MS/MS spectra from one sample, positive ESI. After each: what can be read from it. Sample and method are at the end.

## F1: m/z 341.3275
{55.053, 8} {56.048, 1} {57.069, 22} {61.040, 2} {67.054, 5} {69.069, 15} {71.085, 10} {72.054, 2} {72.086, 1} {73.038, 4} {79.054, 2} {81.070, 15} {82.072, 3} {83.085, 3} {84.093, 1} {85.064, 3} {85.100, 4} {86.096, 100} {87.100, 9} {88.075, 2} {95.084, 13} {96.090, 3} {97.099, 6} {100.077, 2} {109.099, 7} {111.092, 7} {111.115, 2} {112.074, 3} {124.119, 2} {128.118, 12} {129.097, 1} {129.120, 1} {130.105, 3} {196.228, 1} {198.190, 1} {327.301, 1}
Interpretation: Small ions: 86.096 C5H12N+, 81.070 C6H9+, 71.085 C5H11+, 69.069 C5H9+, 57.069 C4H9+. Retention time: 167 s.

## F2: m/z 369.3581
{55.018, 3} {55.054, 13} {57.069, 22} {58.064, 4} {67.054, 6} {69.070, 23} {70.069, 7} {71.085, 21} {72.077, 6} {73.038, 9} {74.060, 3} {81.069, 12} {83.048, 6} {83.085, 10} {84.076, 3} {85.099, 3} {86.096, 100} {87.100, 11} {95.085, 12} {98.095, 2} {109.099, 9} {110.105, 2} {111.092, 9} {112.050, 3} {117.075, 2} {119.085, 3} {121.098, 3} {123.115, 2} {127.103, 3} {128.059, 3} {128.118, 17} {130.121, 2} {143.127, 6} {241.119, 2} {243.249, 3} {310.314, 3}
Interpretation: Small ions: 86.096 C5H12N+, 71.085 C5H11+, 69.070 C5H9+, 57.069 C4H9+, 55.054 C4H7+. Candidate ion formulas, none certain: C21H45N4O+, score 0.14. Retention time: 190 s.

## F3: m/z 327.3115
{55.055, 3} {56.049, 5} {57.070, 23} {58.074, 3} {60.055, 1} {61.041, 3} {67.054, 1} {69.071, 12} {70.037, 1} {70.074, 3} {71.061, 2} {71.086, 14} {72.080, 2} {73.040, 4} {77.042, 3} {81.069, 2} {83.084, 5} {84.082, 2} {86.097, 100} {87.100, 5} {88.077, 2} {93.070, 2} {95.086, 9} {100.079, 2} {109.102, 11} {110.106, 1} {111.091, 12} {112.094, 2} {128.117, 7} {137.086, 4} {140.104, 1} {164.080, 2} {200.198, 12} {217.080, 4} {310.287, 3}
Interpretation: Small ions: 109.102 C8H13+, 86.097 C5H12N+, 71.086 C5H11+, 69.071 C5H9+, 57.070 C4H9+. Candidate ion formulas, none certain: C18H39N4O+, score 0.82. The first would be C18H38N4O as [M+H]+. Retention time: 159 s.

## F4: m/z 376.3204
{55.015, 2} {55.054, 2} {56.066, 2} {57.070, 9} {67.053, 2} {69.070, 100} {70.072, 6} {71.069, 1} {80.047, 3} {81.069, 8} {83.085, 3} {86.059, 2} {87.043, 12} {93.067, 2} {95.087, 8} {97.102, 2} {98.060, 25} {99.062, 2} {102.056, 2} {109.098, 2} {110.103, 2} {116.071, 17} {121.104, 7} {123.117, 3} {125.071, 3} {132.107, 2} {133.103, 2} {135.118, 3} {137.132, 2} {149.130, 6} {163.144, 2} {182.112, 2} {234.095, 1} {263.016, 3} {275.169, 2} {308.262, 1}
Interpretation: Ion C24H42NO2+, likely [M+H]+ of C24H41NO2; structure open. Estimated probability 0.73. Retention time: 173 s.

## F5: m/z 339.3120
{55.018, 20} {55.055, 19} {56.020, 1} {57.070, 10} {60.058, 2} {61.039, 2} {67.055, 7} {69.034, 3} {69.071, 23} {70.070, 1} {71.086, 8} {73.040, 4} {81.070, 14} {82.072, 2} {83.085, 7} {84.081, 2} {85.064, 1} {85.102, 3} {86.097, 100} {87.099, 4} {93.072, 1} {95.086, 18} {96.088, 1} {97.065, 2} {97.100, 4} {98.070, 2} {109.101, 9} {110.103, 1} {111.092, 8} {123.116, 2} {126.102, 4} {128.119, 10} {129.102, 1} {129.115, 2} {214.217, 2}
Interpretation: Small ions: 95.086 C7H11+, 86.097 C5H12N+, 69.071 C5H9+, 55.055 C4H7+, 55.018 C3H3O+. Candidate ion formulas, none certain: C19H39N4O+, score 0.20. Retention time: 167 s.

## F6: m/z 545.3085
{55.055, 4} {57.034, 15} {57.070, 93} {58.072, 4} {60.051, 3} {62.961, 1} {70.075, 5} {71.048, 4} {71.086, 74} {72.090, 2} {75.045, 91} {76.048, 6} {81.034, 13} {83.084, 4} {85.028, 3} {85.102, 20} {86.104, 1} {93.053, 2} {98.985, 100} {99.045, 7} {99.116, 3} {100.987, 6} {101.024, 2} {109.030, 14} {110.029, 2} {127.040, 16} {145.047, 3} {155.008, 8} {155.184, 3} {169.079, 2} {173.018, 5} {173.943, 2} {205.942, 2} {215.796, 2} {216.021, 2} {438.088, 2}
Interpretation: Tentatively the lipid LPI O-15:0 (C24H49O11P, [M+H]+). Estimated probability 0.78. Retention time: 158 s.

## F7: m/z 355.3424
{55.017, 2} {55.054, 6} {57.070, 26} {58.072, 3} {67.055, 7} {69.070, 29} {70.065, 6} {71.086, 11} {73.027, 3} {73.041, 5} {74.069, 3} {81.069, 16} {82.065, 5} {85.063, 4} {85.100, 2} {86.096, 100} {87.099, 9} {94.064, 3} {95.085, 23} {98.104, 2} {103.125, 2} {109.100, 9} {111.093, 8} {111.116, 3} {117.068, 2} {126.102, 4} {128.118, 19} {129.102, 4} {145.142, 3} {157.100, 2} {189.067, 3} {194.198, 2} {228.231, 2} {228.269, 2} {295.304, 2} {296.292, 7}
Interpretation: Small ions: 95.085 C7H11+, 86.096 C5H12N+, 71.086 C5H11+, 69.070 C5H9+, 57.070 C4H9+. Candidate ion formulas, none certain: C20H43N4O+, score 0.08. Retention time: 178 s.

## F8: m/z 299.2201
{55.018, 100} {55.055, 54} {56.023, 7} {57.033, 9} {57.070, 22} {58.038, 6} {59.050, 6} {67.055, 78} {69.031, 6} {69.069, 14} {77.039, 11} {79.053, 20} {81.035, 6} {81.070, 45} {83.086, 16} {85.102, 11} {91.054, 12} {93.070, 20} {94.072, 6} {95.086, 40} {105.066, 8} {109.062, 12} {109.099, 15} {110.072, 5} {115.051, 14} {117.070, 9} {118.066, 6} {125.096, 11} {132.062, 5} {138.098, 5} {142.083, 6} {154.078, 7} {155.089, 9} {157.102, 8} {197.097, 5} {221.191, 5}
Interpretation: Best ion formula, uncertain: C17H31O4+. Estimated probability 0.83. Retention time: 183 s.

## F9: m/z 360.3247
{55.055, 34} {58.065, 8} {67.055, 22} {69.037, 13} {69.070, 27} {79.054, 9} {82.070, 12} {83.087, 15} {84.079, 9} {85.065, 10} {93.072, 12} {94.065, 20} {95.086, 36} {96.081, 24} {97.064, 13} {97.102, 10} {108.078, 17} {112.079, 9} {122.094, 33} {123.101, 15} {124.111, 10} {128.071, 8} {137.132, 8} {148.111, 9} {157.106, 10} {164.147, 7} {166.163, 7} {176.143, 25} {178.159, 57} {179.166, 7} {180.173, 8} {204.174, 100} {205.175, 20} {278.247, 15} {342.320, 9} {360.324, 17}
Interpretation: Best ion formula, uncertain: C24H42NO+. Estimated probability 0.58. Retention time: 185 s.

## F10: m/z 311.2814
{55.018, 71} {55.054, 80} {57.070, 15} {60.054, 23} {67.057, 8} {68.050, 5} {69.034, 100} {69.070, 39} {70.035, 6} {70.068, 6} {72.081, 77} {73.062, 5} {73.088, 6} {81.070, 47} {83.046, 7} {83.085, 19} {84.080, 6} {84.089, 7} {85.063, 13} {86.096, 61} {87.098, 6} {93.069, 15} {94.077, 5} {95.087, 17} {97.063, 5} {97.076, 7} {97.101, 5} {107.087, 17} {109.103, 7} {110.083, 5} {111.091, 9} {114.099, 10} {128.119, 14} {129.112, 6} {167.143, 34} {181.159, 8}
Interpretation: Small ions: 86.096 C5H12N+, 81.070 C6H9+, 72.081 C4H10N+, 55.054 C4H7+, 55.018 C3H3O+. Retention time: 149 s.

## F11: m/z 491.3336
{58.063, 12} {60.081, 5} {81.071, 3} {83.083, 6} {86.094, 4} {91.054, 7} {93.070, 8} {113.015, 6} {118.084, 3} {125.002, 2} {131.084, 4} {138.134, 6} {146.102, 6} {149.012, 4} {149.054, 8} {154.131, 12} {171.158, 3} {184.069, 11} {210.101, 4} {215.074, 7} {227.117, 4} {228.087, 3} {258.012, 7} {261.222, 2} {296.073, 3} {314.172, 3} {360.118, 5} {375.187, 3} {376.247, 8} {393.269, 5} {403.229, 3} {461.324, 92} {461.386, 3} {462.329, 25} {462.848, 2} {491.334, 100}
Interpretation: Mass differences fit CH2O to 461.324. Best ion formula, uncertain: C27H48NaO6+. Another ion of the same compound would help confirm this. Estimated probability 0.57. Retention time: 163 s.

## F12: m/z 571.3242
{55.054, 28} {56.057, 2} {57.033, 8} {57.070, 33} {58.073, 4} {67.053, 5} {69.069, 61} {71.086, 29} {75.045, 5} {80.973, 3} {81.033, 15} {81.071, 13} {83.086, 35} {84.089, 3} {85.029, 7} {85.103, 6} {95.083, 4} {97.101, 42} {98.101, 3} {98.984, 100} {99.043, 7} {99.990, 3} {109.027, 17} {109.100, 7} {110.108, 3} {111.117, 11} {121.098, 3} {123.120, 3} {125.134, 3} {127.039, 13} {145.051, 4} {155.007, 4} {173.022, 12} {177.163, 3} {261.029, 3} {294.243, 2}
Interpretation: Best ion formula, uncertain: C26H52O11P+. Estimated probability 0.63. Retention time: 166 s.

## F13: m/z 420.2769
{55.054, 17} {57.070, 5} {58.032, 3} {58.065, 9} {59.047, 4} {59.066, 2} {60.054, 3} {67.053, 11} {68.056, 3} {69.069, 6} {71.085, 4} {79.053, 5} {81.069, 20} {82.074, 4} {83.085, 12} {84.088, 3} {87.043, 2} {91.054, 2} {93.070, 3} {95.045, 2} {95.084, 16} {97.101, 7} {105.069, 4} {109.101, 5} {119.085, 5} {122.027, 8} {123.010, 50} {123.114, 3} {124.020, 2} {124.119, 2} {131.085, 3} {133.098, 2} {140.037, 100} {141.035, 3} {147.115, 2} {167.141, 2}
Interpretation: Best ion formula, uncertain: C21H42NO5S+. Estimated probability 0.58. Retention time: 148 s.

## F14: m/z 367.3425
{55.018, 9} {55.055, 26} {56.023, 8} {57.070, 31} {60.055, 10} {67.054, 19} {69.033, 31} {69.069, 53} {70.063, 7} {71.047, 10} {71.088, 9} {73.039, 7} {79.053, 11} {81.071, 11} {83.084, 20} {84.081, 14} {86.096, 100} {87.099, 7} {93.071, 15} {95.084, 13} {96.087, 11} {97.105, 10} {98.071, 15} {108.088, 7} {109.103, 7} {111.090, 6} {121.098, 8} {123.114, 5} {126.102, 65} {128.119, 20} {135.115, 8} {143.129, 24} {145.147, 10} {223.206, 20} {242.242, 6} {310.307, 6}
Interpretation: Small ions: 86.096 C5H12N+, 69.069 C5H9+, 67.054 C5H7+, 57.070 C4H9+, 55.055 C4H7+. Candidate ion formulas, none certain: C21H43N4O+, score 0.10. Retention time: 191 s.

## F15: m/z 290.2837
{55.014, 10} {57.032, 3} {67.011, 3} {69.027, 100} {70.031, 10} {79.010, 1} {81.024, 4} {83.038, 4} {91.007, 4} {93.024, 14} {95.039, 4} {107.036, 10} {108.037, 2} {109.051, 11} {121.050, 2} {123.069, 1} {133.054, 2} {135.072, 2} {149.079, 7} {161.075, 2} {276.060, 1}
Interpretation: Best ion formula, uncertain: C20H36N+. This scan alone may not settle the call. Some main peaks are unassigned, so the spectrum may be mixed. Retention time: 175 s.

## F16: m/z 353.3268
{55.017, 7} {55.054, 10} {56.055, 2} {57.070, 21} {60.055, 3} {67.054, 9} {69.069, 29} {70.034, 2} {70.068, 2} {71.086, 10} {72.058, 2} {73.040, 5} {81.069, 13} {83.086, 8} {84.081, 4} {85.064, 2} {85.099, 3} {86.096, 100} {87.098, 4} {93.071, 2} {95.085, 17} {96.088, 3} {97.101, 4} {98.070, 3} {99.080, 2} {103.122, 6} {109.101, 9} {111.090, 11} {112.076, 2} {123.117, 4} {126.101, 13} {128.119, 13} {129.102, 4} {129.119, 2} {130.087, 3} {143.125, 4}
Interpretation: Small ions: 95.085 C7H11+, 86.096 C5H12N+, 69.069 C5H9+, 57.070 C4H9+, 55.054 C4H7+. Candidate ion formulas, none certain: C20H41N4O+, score 0.14. Retention time: 178 s.

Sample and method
Species named by the depositors: Marine sponges, algae and tunicates
Study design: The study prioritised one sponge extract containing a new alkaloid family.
Sample metadata: material: marine sponge n-BuOH extract; extract: n-BuOH partition of EtOH extract; method: UPLC-QTOF MS/MS, Agilent 6545
Study: Marine Specimens Lab
